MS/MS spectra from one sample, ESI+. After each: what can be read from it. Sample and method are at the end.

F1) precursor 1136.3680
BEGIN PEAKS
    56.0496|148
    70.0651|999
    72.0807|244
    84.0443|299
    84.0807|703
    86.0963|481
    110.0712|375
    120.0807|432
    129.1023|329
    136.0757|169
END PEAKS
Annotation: Low-mass fragments fit 136.0757 C8H10NO+, 129.1023 C6H13N2O+, 120.0807 C8H10N+, 110.0712 C5H8N3+, 86.0963 C5H12N+, 84.0807 C5H10N+, 84.0443 C4H6NO+, 72.0807 C4H10N+, 70.0651 C4H8N+, 56.0496 C3H6N+. Often a marker: 136.0757 (tyrosine immonium), 120.0807 (phenylalanine immonium), 110.0712 (histidine immonium); isomers are possible. Retention time: 294 s.

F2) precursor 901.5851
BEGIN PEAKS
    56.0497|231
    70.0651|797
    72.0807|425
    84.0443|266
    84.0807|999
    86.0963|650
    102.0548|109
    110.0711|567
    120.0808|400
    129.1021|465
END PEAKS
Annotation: Low-mass fragments fit 129.1021 C6H13N2O+, 120.0808 C8H10N+, 110.0711 C5H8N3+, 102.0548 C4H8NO2+, 86.0963 C5H12N+, 84.0807 C5H10N+, 84.0443 C4H6NO+, 72.0807 C4H10N+, 70.0651 C4H8N+, 56.0497 C3H6N+. Often a marker: 120.0808 (phenylalanine immonium), 110.0711 (histidine immonium), 86.0963 (leucine or isoleucine immonium); isomers are possible. Retention time: 278 s.

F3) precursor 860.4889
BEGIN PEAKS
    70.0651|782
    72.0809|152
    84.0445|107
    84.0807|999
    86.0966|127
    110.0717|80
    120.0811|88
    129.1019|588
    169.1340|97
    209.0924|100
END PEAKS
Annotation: Low-mass fragments fit 169.1340 C9H17N2O+, 129.1019 C6H13N2O+, 120.0811 C8H10N+, 86.0966 C5H12N+, 84.0807 C5H10N+, 84.0445 C4H6NO+, 72.0809 C4H10N+, 70.0651 C4H8N+. Often a marker: 84.0807 (lysine or pipecolate immonium), 70.0651 (proline immonium); isomers are possible. Retention time: 239 s.

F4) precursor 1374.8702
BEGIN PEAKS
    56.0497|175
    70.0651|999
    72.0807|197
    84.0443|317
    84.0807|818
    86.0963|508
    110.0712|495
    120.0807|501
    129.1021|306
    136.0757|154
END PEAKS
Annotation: Low-mass fragments fit 136.0757 C8H10NO+, 129.1021 C6H13N2O+, 120.0807 C8H10N+, 110.0712 C5H8N3+, 86.0963 C5H12N+, 84.0807 C5H10N+, 84.0443 C4H6NO+, 72.0807 C4H10N+, 70.0651 C4H8N+, 56.0497 C3H6N+. Often a marker: 136.0757 (tyrosine immonium), 120.0807 (phenylalanine immonium), 110.0712 (histidine immonium); isomers are possible. Retention time: 293 s.

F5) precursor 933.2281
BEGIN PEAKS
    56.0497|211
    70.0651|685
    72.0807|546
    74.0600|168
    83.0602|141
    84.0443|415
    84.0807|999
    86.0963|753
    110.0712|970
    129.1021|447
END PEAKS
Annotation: Low-mass fragments fit 129.1021 C6H13N2O+, 110.0712 C5H8N3+, 86.0963 C5H12N+, 84.0807 C5H10N+, 84.0443 C4H6NO+, 83.0602 C4H7N2+, 74.0600 C3H8NO+, 72.0807 C4H10N+, 70.0651 C4H8N+, 56.0497 C3H6N+. Often a marker: 110.0712 (histidine immonium), 86.0963 (leucine or isoleucine immonium), 84.0807 (lysine or pipecolate immonium); isomers are possible. Retention time: 250 s.

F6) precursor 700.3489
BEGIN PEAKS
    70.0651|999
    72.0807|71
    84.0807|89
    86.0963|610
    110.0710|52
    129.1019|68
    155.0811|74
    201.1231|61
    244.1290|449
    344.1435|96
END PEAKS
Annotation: Ion formula probably C30H50N7O12+. Retention time: 238 s.
Annotated peaks: 344.1435 C26H18N+; 244.1290 C10H18N3O4+; 201.1231 C9H17N2O3+; 155.0811 C7H11N2O2+; 129.1019 C6H13N2O+; 110.0710 C5H8N3+; 86.0963 C5H12N+; 84.0807 C5H10N+; 72.0807 C4H10N+; 70.0651 C4H8N+

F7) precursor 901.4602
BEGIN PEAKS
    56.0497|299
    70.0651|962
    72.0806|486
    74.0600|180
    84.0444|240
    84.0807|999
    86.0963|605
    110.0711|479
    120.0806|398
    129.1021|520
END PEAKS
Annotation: Low-mass fragments fit 129.1021 C6H13N2O+, 120.0806 C8H10N+, 110.0711 C5H8N3+, 86.0963 C5H12N+, 84.0807 C5H10N+, 84.0444 C4H6NO+, 74.0600 C3H8NO+, 72.0806 C4H10N+, 70.0651 C4H8N+, 56.0497 C3H6N+. Often a marker: 120.0806 (phenylalanine immonium), 110.0711 (histidine immonium), 86.0963 (leucine or isoleucine immonium); isomers are possible. Retention time: 280 s.

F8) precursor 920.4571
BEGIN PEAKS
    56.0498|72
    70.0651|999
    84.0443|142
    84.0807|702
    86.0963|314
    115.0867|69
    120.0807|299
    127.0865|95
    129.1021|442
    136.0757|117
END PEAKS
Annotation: Low-mass fragments fit 136.0757 C8H10NO+, 129.1021 C6H13N2O+, 127.0865 C6H11N2O+, 120.0807 C8H10N+, 115.0867 C5H11N2O+, 86.0963 C5H12N+, 84.0807 C5H10N+, 84.0443 C4H6NO+, 70.0651 C4H8N+, 56.0498 C3H6N+. Often a marker: 120.0807 (phenylalanine immonium), 86.0963 (leucine or isoleucine immonium), 84.0807 (lysine or pipecolate immonium); isomers are possible. Retention time: 270 s.

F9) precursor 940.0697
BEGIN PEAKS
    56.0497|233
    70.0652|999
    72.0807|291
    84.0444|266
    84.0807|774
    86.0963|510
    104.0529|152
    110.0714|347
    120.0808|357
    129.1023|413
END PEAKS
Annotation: Low-mass fragments fit 129.1023 C6H13N2O+, 120.0808 C8H10N+, 110.0714 C5H8N3+, 86.0963 C5H12N+, 84.0807 C5H10N+, 84.0444 C4H6NO+, 72.0807 C4H10N+, 70.0652 C4H8N+, 56.0497 C3H6N+. Often a marker: 120.0808 (phenylalanine immonium), 110.0714 (histidine immonium), 86.0963 (leucine or isoleucine immonium); isomers are possible. Retention time: 281 s.

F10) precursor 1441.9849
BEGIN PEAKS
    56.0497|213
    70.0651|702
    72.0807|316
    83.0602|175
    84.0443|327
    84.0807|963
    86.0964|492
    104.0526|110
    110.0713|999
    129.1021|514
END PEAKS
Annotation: Low-mass fragments fit 129.1021 C6H13N2O+, 110.0713 C5H8N3+, 86.0964 C5H12N+, 84.0807 C5H10N+, 84.0443 C4H6NO+, 83.0602 C4H7N2+, 72.0807 C4H10N+, 70.0651 C4H8N+, 56.0497 C3H6N+. Often a marker: 110.0713 (histidine immonium), 86.0964 (leucine or isoleucine immonium), 84.0807 (lysine or pipecolate immonium); isomers are possible. Retention time: 252 s.

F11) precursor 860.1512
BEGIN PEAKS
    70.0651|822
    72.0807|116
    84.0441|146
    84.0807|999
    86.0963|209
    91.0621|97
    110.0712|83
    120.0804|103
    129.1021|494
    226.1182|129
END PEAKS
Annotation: Low-mass fragments fit 129.1021 C6H13N2O+, 120.0804 C8H10N+, 110.0712 C5H8N3+, 86.0963 C5H12N+, 84.0807 C5H10N+, 84.0441 C4H6NO+, 72.0807 C4H10N+, 70.0651 C4H8N+. Often a marker: 86.0963 (leucine or isoleucine immonium), 84.0807 (lysine or pipecolate immonium), 70.0651 (proline immonium); isomers are possible. Retention time: 239 s.

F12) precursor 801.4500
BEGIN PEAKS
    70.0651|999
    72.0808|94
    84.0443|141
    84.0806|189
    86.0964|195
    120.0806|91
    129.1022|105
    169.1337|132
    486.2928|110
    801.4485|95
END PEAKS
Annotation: C39H61N8O10+; most likely C39H60N8O10 as [M+H]+. No structure assigned. Retention time: 273 s.
Annotated peaks: 801.4485 precursor; 486.2928 C22H40N5O7+; 169.1337 C9H17N2O+; 129.1022 C6H13N2O+; 120.0806 C8H10N+; 86.0964 C5H12N+; 84.0806 C5H10N+; 84.0443 C4H6NO+; 72.0808 C4H10N+; 70.0651 C4H8N+

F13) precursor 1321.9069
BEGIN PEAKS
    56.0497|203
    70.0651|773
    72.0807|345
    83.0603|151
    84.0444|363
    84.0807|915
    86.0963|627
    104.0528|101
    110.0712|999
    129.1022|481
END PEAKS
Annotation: Low-mass fragments fit 129.1022 C6H13N2O+, 110.0712 C5H8N3+, 86.0963 C5H12N+, 84.0807 C5H10N+, 84.0444 C4H6NO+, 83.0603 C4H7N2+, 72.0807 C4H10N+, 70.0651 C4H8N+, 56.0497 C3H6N+. Often a marker: 110.0712 (histidine immonium), 86.0963 (leucine or isoleucine immonium), 84.0807 (lysine or pipecolate immonium); isomers are possible. Retention time: 255 s.

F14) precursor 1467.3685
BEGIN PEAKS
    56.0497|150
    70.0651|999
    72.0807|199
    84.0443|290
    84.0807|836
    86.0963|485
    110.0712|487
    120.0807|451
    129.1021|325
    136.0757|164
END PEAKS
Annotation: Low-mass fragments fit 136.0757 C8H10NO+, 129.1021 C6H13N2O+, 120.0807 C8H10N+, 110.0712 C5H8N3+, 86.0963 C5H12N+, 84.0807 C5H10N+, 84.0443 C4H6NO+, 72.0807 C4H10N+, 70.0651 C4H8N+, 56.0497 C3H6N+. Often a marker: 136.0757 (tyrosine immonium), 120.0807 (phenylalanine immonium), 110.0712 (histidine immonium); isomers are possible. Retention time: 294 s.

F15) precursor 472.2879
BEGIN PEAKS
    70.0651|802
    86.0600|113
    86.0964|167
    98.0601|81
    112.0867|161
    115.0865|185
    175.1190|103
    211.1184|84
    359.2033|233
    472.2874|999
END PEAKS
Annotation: Low-mass fragments fit 115.0865 C5H11N2O+, 112.0867 C5H10N3+, 98.0601 C5H8NO+, 86.0964 C5H12N+, 86.0600 C4H8NO+, 70.0651 C4H8N+. Often a marker: 86.0964 (leucine or isoleucine immonium), 70.0651 (proline immonium); isomers are possible. Retention time: 227 s.

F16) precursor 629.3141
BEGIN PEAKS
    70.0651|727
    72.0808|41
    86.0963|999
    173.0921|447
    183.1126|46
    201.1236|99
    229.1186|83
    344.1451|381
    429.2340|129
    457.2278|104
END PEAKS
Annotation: C27H45N6O11+; most likely C27H44N6O11 as [M+H]+. No structure assigned. Retention time: 233 s.
Annotated peaks: 457.2278 C20H33N4O8+ (C7H12N2O3 lost); 344.1451 C14H22N3O7+; 201.1236 C9H17N2O3+; 183.1126 C9H15N2O2+; 173.0921 C7H13N2O3+; 86.0963 C5H12N+; 72.0808 C4H10N+; 70.0651 C4H8N+

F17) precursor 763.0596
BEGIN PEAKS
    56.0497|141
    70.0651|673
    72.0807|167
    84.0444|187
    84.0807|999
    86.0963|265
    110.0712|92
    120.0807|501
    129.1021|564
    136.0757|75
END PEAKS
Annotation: Low-mass fragments fit 136.0757 C8H10NO+, 129.1021 C6H13N2O+, 120.0807 C8H10N+, 110.0712 C5H8N3+, 86.0963 C5H12N+, 84.0807 C5H10N+, 84.0444 C4H6NO+, 72.0807 C4H10N+, 70.0651 C4H8N+, 56.0497 C3H6N+. Often a marker: 120.0807 (phenylalanine immonium), 86.0963 (leucine or isoleucine immonium), 84.0807 (lysine or pipecolate immonium); isomers are possible. Retention time: 262 s.

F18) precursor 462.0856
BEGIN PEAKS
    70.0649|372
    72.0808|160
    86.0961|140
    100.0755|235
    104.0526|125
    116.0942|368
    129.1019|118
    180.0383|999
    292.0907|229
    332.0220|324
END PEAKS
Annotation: Low-mass fragments fit 129.1019 C6H13N2O+, 100.0755 C5H10NO+, 86.0961 C5H12N+, 72.0808 C4H10N+, 70.0649 C4H8N+. Often a marker: 70.0649 (proline immonium); isomers are possible. Retention time: 220 s.

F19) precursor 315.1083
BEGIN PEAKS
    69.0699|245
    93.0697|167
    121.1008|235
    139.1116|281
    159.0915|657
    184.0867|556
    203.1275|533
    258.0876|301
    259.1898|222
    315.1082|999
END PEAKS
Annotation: Ion formula probably C15H15N4O4+. Retention time: 272 s.
Annotated peaks: 315.1082 precursor; 258.0876 C13H12N3O3+ (C2H3NO lost); 184.0867 C11H10N3+ (C4H5NO4 lost); 159.0915 C10H11N2+ (C5H4N2O4 lost); 93.0697 C7H9+; 69.0699 C5H9+

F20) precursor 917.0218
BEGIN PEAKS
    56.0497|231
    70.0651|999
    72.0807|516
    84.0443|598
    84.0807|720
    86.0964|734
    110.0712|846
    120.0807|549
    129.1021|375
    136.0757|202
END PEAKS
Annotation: Low-mass fragments fit 136.0757 C8H10NO+, 129.1021 C6H13N2O+, 120.0807 C8H10N+, 110.0712 C5H8N3+, 86.0964 C5H12N+, 84.0807 C5H10N+, 84.0443 C4H6NO+, 72.0807 C4H10N+, 70.0651 C4H8N+, 56.0497 C3H6N+. Often a marker: 136.0757 (tyrosine immonium), 120.0807 (phenylalanine immonium), 110.0712 (histidine immonium); isomers are possible. Retention time: 292 s.

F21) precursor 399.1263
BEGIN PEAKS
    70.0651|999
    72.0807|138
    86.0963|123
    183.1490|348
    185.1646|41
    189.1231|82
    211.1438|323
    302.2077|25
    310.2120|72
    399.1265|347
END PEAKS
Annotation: [M+Na]+ of C17H20N4O6, probably Riboflavin, Cc1cc2nc3c(=O)[nH]c(=O)nc-3n(CC(O)C(O)C(O)CO)c2cc1C. Class: Pteridines and derivatives. Another ion of the same compound would help confirm this. Retention time: 228 s.
Annotated peaks: 399.1265 precursor; 86.0963 C5H12N+; 72.0807 C4H10N+; 70.0651 C4H8N+

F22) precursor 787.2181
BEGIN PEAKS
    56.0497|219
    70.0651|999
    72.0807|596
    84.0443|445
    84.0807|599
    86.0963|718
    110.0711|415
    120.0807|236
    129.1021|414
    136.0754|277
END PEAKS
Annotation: Low-mass fragments fit 136.0754 C8H10NO+, 129.1021 C6H13N2O+, 120.0807 C8H10N+, 110.0711 C5H8N3+, 86.0963 C5H12N+, 84.0807 C5H10N+, 84.0443 C4H6NO+, 72.0807 C4H10N+, 70.0651 C4H8N+, 56.0497 C3H6N+. Often a marker: 136.0754 (tyrosine immonium), 120.0807 (phenylalanine immonium), 110.0711 (histidine immonium); isomers are possible. Retention time: 272 s.

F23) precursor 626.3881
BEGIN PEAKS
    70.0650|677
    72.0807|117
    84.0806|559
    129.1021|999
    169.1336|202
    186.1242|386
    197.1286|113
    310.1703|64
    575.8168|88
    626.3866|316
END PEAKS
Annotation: C29H52N7O8+; most likely C29H51N7O8 as [M+H]+. No structure assigned. Retention time: 244 s.
Annotated peaks: 626.3866 precursor; 197.1286 C10H17N2O2+; 186.1242 C8H16N3O2+; 169.1336 C9H17N2O+; 129.1021 C6H13N2O+; 84.0806 C5H10N+; 72.0807 C4H10N+; 70.0650 C4H8N+

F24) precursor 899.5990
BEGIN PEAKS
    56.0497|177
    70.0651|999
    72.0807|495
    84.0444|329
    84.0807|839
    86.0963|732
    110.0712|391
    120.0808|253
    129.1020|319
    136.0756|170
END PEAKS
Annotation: Low-mass fragments fit 136.0756 C8H10NO+, 129.1020 C6H13N2O+, 120.0808 C8H10N+, 110.0712 C5H8N3+, 86.0963 C5H12N+, 84.0807 C5H10N+, 84.0444 C4H6NO+, 72.0807 C4H10N+, 70.0651 C4H8N+, 56.0497 C3H6N+. Often a marker: 136.0756 (tyrosine immonium), 120.0808 (phenylalanine immonium), 110.0712 (histidine immonium); isomers are possible. Retention time: 293 s.

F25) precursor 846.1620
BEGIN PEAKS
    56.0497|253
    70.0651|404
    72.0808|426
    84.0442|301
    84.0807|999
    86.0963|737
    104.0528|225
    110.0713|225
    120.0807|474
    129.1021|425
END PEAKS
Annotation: Low-mass fragments fit 129.1021 C6H13N2O+, 120.0807 C8H10N+, 110.0713 C5H8N3+, 86.0963 C5H12N+, 84.0807 C5H10N+, 84.0442 C4H6NO+, 72.0808 C4H10N+, 70.0651 C4H8N+, 56.0497 C3H6N+. Often a marker: 120.0807 (phenylalanine immonium), 110.0713 (histidine immonium), 86.0963 (leucine or isoleucine immonium); isomers are possible. Retention time: 286 s.

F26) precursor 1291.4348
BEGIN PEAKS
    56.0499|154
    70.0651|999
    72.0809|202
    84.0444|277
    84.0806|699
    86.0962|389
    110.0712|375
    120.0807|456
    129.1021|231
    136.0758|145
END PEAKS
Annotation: Low-mass fragments fit 136.0758 C8H10NO+, 129.1021 C6H13N2O+, 120.0807 C8H10N+, 110.0712 C5H8N3+, 86.0962 C5H12N+, 84.0806 C5H10N+, 84.0444 C4H6NO+, 72.0809 C4H10N+, 70.0651 C4H8N+, 56.0499 C3H6N+. Often a marker: 120.0807 (phenylalanine immonium), 110.0712 (histidine immonium), 86.0962 (leucine or isoleucine immonium); isomers are possible. Retention time: 294 s.

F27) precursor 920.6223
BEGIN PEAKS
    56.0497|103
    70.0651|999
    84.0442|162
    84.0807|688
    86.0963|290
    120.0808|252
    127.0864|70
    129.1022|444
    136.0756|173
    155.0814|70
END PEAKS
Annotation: Low-mass fragments fit 155.0814 C7H11N2O2+, 136.0756 C8H10NO+, 129.1022 C6H13N2O+, 127.0864 C6H11N2O+, 120.0808 C8H10N+, 86.0963 C5H12N+, 84.0807 C5H10N+, 84.0442 C4H6NO+, 70.0651 C4H8N+, 56.0497 C3H6N+. Often a marker: 136.0756 (tyrosine immonium), 120.0808 (phenylalanine immonium), 86.0963 (leucine or isoleucine immonium); isomers are possible. Retention time: 270 s.

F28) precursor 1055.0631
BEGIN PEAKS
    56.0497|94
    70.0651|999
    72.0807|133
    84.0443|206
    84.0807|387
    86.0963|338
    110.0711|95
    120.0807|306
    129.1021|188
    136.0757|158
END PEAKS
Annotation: Low-mass fragments fit 136.0757 C8H10NO+, 129.1021 C6H13N2O+, 120.0807 C8H10N+, 110.0711 C5H8N3+, 86.0963 C5H12N+, 84.0807 C5H10N+, 84.0443 C4H6NO+, 72.0807 C4H10N+, 70.0651 C4H8N+, 56.0497 C3H6N+. Often a marker: 136.0757 (tyrosine immonium), 120.0807 (phenylalanine immonium), 86.0963 (leucine or isoleucine immonium); isomers are possible. Retention time: 293 s.

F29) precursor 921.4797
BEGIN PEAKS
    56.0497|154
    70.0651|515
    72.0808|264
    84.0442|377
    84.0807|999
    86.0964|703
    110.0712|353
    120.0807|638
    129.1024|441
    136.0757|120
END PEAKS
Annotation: Low-mass fragments fit 136.0757 C8H10NO+, 129.1024 C6H13N2O+, 120.0807 C8H10N+, 110.0712 C5H8N3+, 86.0964 C5H12N+, 84.0807 C5H10N+, 84.0442 C4H6NO+, 72.0808 C4H10N+, 70.0651 C4H8N+, 56.0497 C3H6N+. Often a marker: 120.0807 (phenylalanine immonium), 110.0712 (histidine immonium), 86.0964 (leucine or isoleucine immonium); isomers are possible. Retention time: 283 s.

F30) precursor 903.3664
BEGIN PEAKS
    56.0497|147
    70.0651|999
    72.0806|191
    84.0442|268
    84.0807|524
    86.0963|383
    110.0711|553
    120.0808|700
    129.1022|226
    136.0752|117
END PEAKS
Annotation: Low-mass fragments fit 136.0752 C8H10NO+, 129.1022 C6H13N2O+, 120.0808 C8H10N+, 110.0711 C5H8N3+, 86.0963 C5H12N+, 84.0807 C5H10N+, 84.0442 C4H6NO+, 72.0806 C4H10N+, 70.0651 C4H8N+, 56.0497 C3H6N+. Often a marker: 120.0808 (phenylalanine immonium), 110.0711 (histidine immonium), 86.0963 (leucine or isoleucine immonium); isomers are possible. Retention time: 280 s.

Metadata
Sample origin: Mus musculus
MS platform: Q Exactive
Sample metadata: genotype: Baat knockout; extract: 70% methanol; material: kidney
Project: BAAT knockout mouse metabolome
